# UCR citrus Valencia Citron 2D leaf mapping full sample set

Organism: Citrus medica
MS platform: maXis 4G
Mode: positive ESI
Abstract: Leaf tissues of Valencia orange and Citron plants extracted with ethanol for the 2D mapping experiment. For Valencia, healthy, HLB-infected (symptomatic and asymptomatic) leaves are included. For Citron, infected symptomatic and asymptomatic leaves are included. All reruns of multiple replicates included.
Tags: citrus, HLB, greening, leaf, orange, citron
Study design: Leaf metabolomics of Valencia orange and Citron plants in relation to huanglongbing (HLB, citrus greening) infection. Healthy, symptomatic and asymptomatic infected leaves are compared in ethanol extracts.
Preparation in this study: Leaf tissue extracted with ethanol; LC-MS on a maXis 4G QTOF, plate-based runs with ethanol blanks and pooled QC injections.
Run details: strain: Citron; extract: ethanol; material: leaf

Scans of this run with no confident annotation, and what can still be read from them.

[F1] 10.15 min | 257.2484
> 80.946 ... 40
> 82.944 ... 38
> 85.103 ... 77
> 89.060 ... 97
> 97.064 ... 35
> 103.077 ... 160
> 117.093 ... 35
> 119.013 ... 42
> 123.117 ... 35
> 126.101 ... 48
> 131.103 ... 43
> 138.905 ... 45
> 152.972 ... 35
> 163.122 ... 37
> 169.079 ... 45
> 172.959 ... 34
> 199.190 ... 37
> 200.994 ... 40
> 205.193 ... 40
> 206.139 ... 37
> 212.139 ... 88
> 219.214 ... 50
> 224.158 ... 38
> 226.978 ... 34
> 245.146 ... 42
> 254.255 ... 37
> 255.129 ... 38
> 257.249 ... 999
Tentative composition C16H33O2+.

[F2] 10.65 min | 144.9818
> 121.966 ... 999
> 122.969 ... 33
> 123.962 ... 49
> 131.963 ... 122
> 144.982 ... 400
Likely inorganic or metal-containing ion. Estimated probability 0.80.

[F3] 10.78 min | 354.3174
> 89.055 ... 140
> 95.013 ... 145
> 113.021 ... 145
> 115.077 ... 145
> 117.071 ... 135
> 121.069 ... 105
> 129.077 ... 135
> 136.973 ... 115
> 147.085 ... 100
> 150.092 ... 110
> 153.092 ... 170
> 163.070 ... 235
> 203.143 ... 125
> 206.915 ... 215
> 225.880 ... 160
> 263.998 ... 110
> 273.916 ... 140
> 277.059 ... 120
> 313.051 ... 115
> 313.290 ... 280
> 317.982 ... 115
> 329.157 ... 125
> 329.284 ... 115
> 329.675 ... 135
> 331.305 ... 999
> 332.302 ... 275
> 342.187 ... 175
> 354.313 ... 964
Unknown.

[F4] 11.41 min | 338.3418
> 81.069 ... 30 C6H9+
> 83.086 ... 47 C6H11+
> 93.070 ... 22 C7H9+
> 95.085 ... 19 C7H11+
> 97.101 ... 31 C7H13+
> 111.117 ... 33 C8H15+
> 114.092 ... 20 C6H12NO+
> 125.125 ... 22
> 135.115 ... 37
> 139.110 ... 16
> 142.120 ... 46
> 149.132 ... 30 C11H17+
> 151.148 ... 16 C11H19+
> 156.137 ... 20 C9H18NO+
> 163.146 ... 14 C12H19+
> 165.164 ... 14 C12H21+
> 170.152 ... 20 C10H20NO+
> 177.163 ... 15 C13H21+
> 198.187 ... 36
> 205.192 ... 13
> 225.223 ... 13
> 240.233 ... 21 C15H30NO+ (C7H14 lost)
> 255.282 ... 14
> 282.273 ... 14
> 303.304 ... 80 C22H39+ (H2O + NH3 lost)
> 321.317 ... 145 C22H41O+ (NH3 lost)
> 322.321 ... 35
> 338.342 ... 999 precursor
Tentatively the lipid FA 22:1 amide (C22H43NO, [M+H]+). Estimated probability 0.53.

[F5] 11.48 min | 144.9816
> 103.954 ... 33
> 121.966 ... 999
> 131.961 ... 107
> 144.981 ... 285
Likely inorganic or metal-containing ion. Estimated probability 0.80.

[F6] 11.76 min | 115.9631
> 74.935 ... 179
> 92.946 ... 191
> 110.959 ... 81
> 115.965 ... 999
Likely inorganic or metal-containing ion. Estimated probability 0.80.

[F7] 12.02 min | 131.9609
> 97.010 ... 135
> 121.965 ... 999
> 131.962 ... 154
Likely inorganic or metal-containing ion. This scan alone may not settle the call. Estimated probability 0.68.

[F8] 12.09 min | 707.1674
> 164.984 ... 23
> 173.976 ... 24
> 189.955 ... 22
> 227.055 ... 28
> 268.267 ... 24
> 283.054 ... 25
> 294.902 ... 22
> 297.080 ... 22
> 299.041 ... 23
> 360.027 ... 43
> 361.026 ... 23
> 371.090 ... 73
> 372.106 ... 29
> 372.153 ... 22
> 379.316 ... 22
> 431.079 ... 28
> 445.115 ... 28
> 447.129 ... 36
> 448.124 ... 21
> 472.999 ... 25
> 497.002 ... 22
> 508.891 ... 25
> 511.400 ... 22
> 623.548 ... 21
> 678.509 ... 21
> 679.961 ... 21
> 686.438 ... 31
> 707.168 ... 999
Tentative formulas, best first: C32H35O16S+ (81% of fragment height).

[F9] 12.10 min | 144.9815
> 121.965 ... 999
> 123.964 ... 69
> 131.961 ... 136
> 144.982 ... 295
Likely inorganic or metal-containing ion. Estimated probability 0.80.

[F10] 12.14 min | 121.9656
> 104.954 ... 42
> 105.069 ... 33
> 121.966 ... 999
Likely inorganic or metal-containing ion. This scan alone may not settle the call. Estimated probability 0.56.

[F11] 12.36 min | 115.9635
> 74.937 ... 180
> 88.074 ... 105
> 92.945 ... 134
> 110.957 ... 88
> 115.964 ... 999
Likely inorganic or metal-containing ion. This scan alone may not settle the call. Estimated probability 0.77.

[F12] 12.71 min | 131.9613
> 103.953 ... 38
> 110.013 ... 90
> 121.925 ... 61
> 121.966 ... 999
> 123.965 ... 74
Likely inorganic or metal-containing ion. This scan alone may not settle the call. Estimated probability 0.71.

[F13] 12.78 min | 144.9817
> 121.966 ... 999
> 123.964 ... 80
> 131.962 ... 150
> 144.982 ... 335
Likely inorganic or metal-containing ion. Estimated probability 0.80.

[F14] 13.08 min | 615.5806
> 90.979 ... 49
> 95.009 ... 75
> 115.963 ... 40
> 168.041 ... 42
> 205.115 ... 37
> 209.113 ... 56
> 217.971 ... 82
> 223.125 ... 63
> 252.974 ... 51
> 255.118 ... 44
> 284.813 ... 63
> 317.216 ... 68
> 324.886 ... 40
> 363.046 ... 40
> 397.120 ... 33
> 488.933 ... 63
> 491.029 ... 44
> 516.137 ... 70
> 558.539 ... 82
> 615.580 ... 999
Tentative composition C38H76N2NaO2+. Another ion of the same compound would help confirm this.

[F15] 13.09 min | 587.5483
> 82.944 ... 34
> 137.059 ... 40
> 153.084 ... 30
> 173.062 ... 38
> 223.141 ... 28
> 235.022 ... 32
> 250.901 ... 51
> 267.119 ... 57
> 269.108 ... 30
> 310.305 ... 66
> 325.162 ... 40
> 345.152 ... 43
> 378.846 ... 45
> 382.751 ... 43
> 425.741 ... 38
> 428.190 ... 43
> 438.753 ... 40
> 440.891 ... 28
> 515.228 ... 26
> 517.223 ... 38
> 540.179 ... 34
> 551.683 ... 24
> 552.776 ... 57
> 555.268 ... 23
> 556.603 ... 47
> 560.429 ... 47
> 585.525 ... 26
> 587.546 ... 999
Composition C36H72N2NaO2+; not identified further. Another ion of the same compound would help confirm this.

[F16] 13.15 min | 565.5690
> 281.296 ... 127 C18H37N2+
> 282.243 ... 20 C17H32NO2+
> 282.280 ... 410 C18H36NO+
> 282.335 ... 14
> 283.284 ... 60
> 299.263 ... 13
> 299.305 ... 146 C18H39N2O+
> 300.300 ... 12
> 309.327 ... 115 C20H41N2+
> 310.311 ... 421 C20H40NO+
> 311.317 ... 135
> 312.311 ... 9
> 327.340 ... 162
> 328.344 ... 31
> 329.345 ... 15
> 443.077 ... 29
> 449.081 ... 9
> 547.547 ... 11
> 549.536 ... 11
> 563.290 ... 11
> 565.569 ... 999 precursor
Likely N-[2-(hexadecanoylamino)ethyl]octadecanamide, CCCCCCCCCCCCCCCCCC(=O)NCCNC(=O)CCCCCCCCCCCCCCC or a close isomer (C36H72N2O2, [M+H]+). Estimated probability 0.72.
Candidates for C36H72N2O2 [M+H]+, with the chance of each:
- 72% N-[2-(hexadecanoylamino)ethyl]octadecanamide, CCCCCCCCCCCCCCCCCC(=O)NCCNC(=O)CCCCCCCCCCCCCCC
- 28% other

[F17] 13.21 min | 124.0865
> 83.060 ... 16 C4H7N2+ (C2H3N lost)
> 97.061 ... 8
> 124.087 ... 999 precursor
Tentative composition C6H10N3+. This scan alone may not settle the call. Estimated probability 0.87.

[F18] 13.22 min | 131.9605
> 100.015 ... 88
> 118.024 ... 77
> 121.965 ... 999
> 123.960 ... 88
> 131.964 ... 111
Likely inorganic or metal-containing ion. This scan alone may not settle the call. Estimated probability 0.71.

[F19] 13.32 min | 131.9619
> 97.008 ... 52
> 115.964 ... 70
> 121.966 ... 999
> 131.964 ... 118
Likely inorganic or metal-containing ion. This scan alone may not settle the call. Estimated probability 0.65.
